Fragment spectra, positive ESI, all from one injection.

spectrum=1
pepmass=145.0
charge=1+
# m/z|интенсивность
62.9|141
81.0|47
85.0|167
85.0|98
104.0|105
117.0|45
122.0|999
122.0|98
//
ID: Reads as inorganic or metal-containing ion. This scan alone may not settle the call. Estimated probability 0.65. It comes off at 870 s.

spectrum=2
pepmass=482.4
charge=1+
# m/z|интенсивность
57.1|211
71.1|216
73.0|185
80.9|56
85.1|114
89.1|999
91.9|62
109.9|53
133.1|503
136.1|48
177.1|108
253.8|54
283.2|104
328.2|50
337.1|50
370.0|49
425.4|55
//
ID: C25H56NO7+; most likely C25H52O7 as [M+NH4]+. No structure assigned. Likely class: Organooxygen compounds. This scan alone may not settle the call. Estimated probability 0.83. It comes off at 871 s.
Ranked candidates for C25H52O7 [M+NH4]+: CCCCCCCCCCCCCOCCOCCOCCOCCOCCOCCO: 0.39; not listed: 0.61

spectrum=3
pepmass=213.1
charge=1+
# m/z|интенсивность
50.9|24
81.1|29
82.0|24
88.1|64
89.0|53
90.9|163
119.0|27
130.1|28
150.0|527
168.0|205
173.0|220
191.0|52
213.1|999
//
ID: Reads as inorganic or metal-containing ion. Estimated probability 0.80. It comes off at 872 s.

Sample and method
MS platform: Q-Exactive plus
Study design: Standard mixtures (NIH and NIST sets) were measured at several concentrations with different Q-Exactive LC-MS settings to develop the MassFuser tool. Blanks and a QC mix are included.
This injection: run type: blank; method: MS1 resolution 35K, TOP4
Title: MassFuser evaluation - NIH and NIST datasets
